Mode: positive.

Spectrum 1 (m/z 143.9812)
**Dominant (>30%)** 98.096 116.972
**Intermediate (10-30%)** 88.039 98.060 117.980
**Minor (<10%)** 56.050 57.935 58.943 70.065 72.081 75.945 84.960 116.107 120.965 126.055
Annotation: No confident formula. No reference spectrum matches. Elutes at 1.1 min.

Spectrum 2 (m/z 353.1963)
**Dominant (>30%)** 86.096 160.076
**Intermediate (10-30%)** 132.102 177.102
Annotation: By mass alone: 132.102 C6H14NO2+, 86.096 C5H12N+. Often a marker: 86.096 (leucine or isoleucine immonium); isomers are possible. Ranked ion formulas (unconfirmed): C20H25N4O2+ (92% of fragment height). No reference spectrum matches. Elutes at 1.1 min.

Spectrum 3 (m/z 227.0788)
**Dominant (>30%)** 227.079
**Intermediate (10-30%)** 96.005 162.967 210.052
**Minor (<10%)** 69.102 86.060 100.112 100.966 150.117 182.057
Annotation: Tentatively Tryptophan, NC(Cc1c[nH]c2ccccc12)C(=O)O (C11H12N2O2, [M+Na]+). Class: Carboxylic acids and derivatives. (p = 0.54). Elutes at 3.0 min.
Candidates for C11H12N2O2 [M+Na]+, with the chance of each: Tryptophan, NC(Cc1c[nH]c2ccccc12)C(=O)O: 0.54; not listed: 0.46
Peaks: 86.060 C4H8NO+ (C7H4NNaO lost); 96.005 C2H3NNaO2+ (C9H9N lost); 182.057 C10H9NNaO+ (CH3NO lost); 210.052 C11H9NNaO2+ (NH3 lost); 227.079 C11H12N2NaO2+ (precursor)

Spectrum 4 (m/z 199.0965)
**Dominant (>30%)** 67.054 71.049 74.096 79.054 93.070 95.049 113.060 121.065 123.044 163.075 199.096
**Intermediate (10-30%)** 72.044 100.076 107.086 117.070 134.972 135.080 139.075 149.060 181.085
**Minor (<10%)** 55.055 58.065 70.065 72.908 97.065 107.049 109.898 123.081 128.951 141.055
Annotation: The ion is C10H15O4+. (p = 0.99). Elutes at 4.1 min.
Peaks: 55.055 C4H7+ (C6H8O4 lost); 67.054 C5H7+ (C5H8O4 lost); 71.049 C4H7O+ (C6H8O3 lost); 79.054 C6H7+ (C4H8O4 lost); 93.070 C7H9+ (C3H6O4 lost); 95.049 C6H7O+ (C4H8O3 lost); 97.065 C6H9O+ (C4H6O3 lost); 107.049 C7H7O+ (C3H8O3 lost); 107.086 C8H11+ (C2H4O4 lost); 113.060 C6H9O2+ (C4H6O2 lost); 117.070 C9H9+ (CH6O4 lost); 121.065 C8H9O+ (C2H6O3 lost); 123.044 C7H7O2+ (C3H8O2 lost); 123.081 C8H11O+ (C2H4O3 lost); 135.080 C9H11O+ (CH2O2 + H2O lost); 139.075 C8H11O2+ (C2H4O2 lost); 141.055 C7H9O3+ (C3H6O lost); 149.060 C9H9O2+ (CH6O2 lost); 163.075 C10H11O2+ (2 H2O lost); 181.085 C10H13O3+ (H2O lost); 199.096 C10H15O4+ (precursor)

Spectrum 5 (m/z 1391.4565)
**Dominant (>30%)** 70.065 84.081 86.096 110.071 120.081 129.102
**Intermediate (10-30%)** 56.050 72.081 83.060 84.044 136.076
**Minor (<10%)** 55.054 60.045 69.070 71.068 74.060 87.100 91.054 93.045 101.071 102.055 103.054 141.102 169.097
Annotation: By mass alone: 136.076 C8H10NO+, 129.102 C6H13N2O+, 120.081 C8H10N+, 110.071 C5H8N3+, 102.055 C4H8NO2+, 93.045 C5H5N2+, 91.054 C7H7+, 86.096 C5H12N+, 84.081 C5H10N+, 84.044 C4H6NO+, 83.060 C4H7N2+, 72.081 C4H10N+, 70.065 C4H8N+, 69.070 C5H9+, 60.045 C2H6NO+, 56.050 C3H6N+, 55.054 C4H7+. Often a marker: 136.076 (tyrosine immonium), 120.081 (phenylalanine immonium), 110.071 (histidine immonium); isomers are possible. No confident formula. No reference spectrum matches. Elutes at 4.7 min.

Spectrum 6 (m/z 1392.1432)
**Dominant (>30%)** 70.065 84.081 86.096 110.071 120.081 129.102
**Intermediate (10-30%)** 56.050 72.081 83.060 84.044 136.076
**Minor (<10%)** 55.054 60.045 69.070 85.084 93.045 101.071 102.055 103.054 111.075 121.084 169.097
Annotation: By mass alone: 136.076 C8H10NO+, 129.102 C6H13N2O+, 120.081 C8H10N+, 110.071 C5H8N3+, 103.054 C8H7+, 102.055 C4H8NO2+, 93.045 C5H5N2+, 86.096 C5H12N+, 84.081 C5H10N+, 84.044 C4H6NO+, 83.060 C4H7N2+, 72.081 C4H10N+, 70.065 C4H8N+, 69.070 C5H9+, 60.045 C2H6NO+, 56.050 C3H6N+, 55.054 C4H7+. Often a marker: 120.081 (phenylalanine immonium), 110.071 (histidine immonium), 86.096 (leucine or isoleucine immonium); isomers are possible. No confident formula. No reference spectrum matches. Elutes at 4.7 min.

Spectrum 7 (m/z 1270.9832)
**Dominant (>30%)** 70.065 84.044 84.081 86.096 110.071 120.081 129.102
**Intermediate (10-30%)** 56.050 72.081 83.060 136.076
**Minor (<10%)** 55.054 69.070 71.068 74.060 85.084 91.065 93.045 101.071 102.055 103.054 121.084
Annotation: By mass alone: 136.076 C8H10NO+, 129.102 C6H13N2O+, 120.081 C8H10N+, 110.071 C5H8N3+, 103.054 C8H7+, 102.055 C4H8NO2+, 101.071 C4H9N2O+, 93.045 C5H5N2+, 86.096 C5H12N+, 84.081 C5H10N+, 84.044 C4H6NO+, 83.060 C4H7N2+, 72.081 C4H10N+, 70.065 C4H8N+, 69.070 C5H9+, 56.050 C3H6N+, 55.054 C4H7+. Often a marker: 136.076 (tyrosine immonium), 120.081 (phenylalanine immonium), 110.071 (histidine immonium); isomers are possible. No confident formula. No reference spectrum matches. Elutes at 4.9 min.

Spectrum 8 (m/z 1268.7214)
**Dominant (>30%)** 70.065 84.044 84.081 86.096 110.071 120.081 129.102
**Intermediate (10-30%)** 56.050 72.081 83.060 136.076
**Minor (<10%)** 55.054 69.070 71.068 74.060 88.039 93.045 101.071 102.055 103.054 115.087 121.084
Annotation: By mass alone: 136.076 C8H10NO+, 129.102 C6H13N2O+, 120.081 C8H10N+, 110.071 C5H8N3+, 103.054 C8H7+, 102.055 C4H8NO2+, 101.071 C4H9N2O+, 93.045 C5H5N2+, 86.096 C5H12N+, 84.081 C5H10N+, 84.044 C4H6NO+, 83.060 C4H7N2+, 72.081 C4H10N+, 70.065 C4H8N+, 56.050 C3H6N+, 55.054 C4H7+. Often a marker: 136.076 (tyrosine immonium), 120.081 (phenylalanine immonium), 110.071 (histidine immonium); isomers are possible. No confident formula. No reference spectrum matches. Elutes at 4.9 min.

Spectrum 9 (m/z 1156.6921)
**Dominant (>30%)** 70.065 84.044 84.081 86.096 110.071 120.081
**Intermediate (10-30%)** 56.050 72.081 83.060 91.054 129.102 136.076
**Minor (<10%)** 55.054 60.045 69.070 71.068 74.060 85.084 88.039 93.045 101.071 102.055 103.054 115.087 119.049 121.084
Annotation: By mass alone: 136.076 C8H10NO+, 129.102 C6H13N2O+, 120.081 C8H10N+, 110.071 C5H8N3+, 103.054 C8H7+, 102.055 C4H8NO2+, 101.071 C4H9N2O+, 93.045 C5H5N2+, 91.054 C7H7+, 88.039 C3H6NO2+, 86.096 C5H12N+, 84.081 C5H10N+, 84.044 C4H6NO+, 83.060 C4H7N2+, 74.060 C3H8NO+, 72.081 C4H10N+, 70.065 C4H8N+, 56.050 C3H6N+, 55.054 C4H7+. Often a marker: 136.076 (tyrosine immonium), 120.081 (phenylalanine immonium), 110.071 (histidine immonium); isomers are possible. No confident formula. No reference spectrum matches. Elutes at 4.9 min.

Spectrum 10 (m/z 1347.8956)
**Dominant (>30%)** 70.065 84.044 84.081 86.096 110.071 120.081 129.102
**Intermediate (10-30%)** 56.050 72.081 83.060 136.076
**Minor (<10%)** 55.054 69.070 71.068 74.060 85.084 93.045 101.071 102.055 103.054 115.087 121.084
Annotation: Tentative composition C66H119N14O15+. (p = 0.85). Elutes at 5.0 min.
Peaks: 55.054 C4H7+; 56.050 C3H6N+; 69.070 C5H9+; 70.065 C4H8N+; 72.081 C4H10N+; 74.060 C3H8NO+; 83.060 C4H7N2+; 84.044 C4H6NO+; 84.081 C5H10N+; 86.096 C5H12N+; 93.045 C5H5N2+; 101.071 C4H9N2O+; 102.055 C4H8NO2+; 103.054 C8H7+; 110.071 C5H8N3+; 115.087 C5H11N2O+; 120.081 C8H10N+; 129.102 C6H13N2O+; 136.076 C8H10NO+

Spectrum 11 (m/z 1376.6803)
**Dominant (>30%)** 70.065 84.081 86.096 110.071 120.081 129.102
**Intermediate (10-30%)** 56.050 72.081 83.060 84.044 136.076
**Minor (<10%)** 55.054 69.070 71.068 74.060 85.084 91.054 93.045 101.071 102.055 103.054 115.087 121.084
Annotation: By mass alone: 136.076 C8H10NO+, 129.102 C6H13N2O+, 120.081 C8H10N+, 115.087 C5H11N2O+, 110.071 C5H8N3+, 103.054 C8H7+, 102.055 C4H8NO2+, 101.071 C4H9N2O+, 93.045 C5H5N2+, 91.054 C7H7+, 86.096 C5H12N+, 84.081 C5H10N+, 84.044 C4H6NO+, 83.060 C4H7N2+, 72.081 C4H10N+, 70.065 C4H8N+, 56.050 C3H6N+, 55.054 C4H7+. Often a marker: 136.076 (tyrosine immonium), 120.081 (phenylalanine immonium), 110.071 (histidine immonium); isomers are possible. No confident formula. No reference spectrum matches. Elutes at 5.0 min.

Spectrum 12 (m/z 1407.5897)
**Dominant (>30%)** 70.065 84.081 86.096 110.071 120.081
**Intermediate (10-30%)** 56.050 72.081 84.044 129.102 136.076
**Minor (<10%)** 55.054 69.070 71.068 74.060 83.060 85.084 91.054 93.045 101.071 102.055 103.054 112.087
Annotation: By mass alone: 136.076 C8H10NO+, 129.102 C6H13N2O+, 120.081 C8H10N+, 110.071 C5H8N3+, 103.054 C8H7+, 102.055 C4H8NO2+, 101.071 C4H9N2O+, 93.045 C5H5N2+, 91.054 C7H7+, 86.096 C5H12N+, 84.081 C5H10N+, 84.044 C4H6NO+, 83.060 C4H7N2+, 72.081 C4H10N+, 70.065 C4H8N+, 56.050 C3H6N+, 55.054 C4H7+. Often a marker: 120.081 (phenylalanine immonium), 110.071 (histidine immonium), 86.096 (leucine or isoleucine immonium); isomers are possible. No confident formula. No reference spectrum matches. Elutes at 5.0 min.

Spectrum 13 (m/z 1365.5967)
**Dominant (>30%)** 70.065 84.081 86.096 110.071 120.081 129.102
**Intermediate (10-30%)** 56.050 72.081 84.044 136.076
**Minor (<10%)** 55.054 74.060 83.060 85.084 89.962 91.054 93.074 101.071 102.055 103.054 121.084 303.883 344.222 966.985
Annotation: By mass alone: 136.076 C8H10NO+, 129.102 C6H13N2O+, 120.081 C8H10N+, 110.071 C5H8N3+, 103.054 C8H7+, 102.055 C4H8NO2+, 101.071 C4H9N2O+, 91.054 C7H7+, 86.096 C5H12N+, 84.081 C5H10N+, 84.044 C4H6NO+, 83.060 C4H7N2+, 74.060 C3H8NO+, 72.081 C4H10N+, 70.065 C4H8N+, 56.050 C3H6N+, 55.054 C4H7+. Often a marker: 136.076 (tyrosine immonium), 120.081 (phenylalanine immonium), 110.071 (histidine immonium); isomers are possible. No confident formula. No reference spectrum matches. Elutes at 5.0 min.

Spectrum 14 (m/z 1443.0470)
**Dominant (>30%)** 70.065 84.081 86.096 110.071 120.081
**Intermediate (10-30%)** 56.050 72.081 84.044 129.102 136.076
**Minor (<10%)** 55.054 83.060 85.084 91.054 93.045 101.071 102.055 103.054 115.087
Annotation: By mass alone: 136.076 C8H10NO+, 129.102 C6H13N2O+, 120.081 C8H10N+, 115.087 C5H11N2O+, 110.071 C5H8N3+, 103.054 C8H7+, 101.071 C4H9N2O+, 93.045 C5H5N2+, 91.054 C7H7+, 86.096 C5H12N+, 84.081 C5H10N+, 84.044 C4H6NO+, 83.060 C4H7N2+, 72.081 C4H10N+, 70.065 C4H8N+, 56.050 C3H6N+, 55.054 C4H7+. Often a marker: 136.076 (tyrosine immonium), 120.081 (phenylalanine immonium), 110.071 (histidine immonium); isomers are possible. No confident formula. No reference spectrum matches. Elutes at 5.0 min.

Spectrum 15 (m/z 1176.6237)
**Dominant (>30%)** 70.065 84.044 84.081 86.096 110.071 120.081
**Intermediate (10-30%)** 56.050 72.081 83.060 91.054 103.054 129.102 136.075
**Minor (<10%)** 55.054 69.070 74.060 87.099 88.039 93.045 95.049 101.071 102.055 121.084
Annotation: By mass alone: 136.075 C8H10NO+, 129.102 C6H13N2O+, 120.081 C8H10N+, 110.071 C5H8N3+, 103.054 C8H7+, 102.055 C4H8NO2+, 101.071 C4H9N2O+, 95.049 C6H7O+, 91.054 C7H7+, 86.096 C5H12N+, 84.081 C5H10N+, 84.044 C4H6NO+, 83.060 C4H7N2+, 74.060 C3H8NO+, 72.081 C4H10N+, 70.065 C4H8N+, 69.070 C5H9+, 56.050 C3H6N+, 55.054 C4H7+. Often a marker: 136.075 (tyrosine immonium), 120.081 (phenylalanine immonium), 110.071 (histidine immonium); isomers are possible. No confident formula. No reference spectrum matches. Elutes at 5.0 min.

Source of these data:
Organism or sample type: Mus musculus
Acquired on: Q Exactive
This injection: material: blood serum; genotype: Baat knockout; extract: 70% methanol
Title: BAAT knockout mouse metabolome
MassIVE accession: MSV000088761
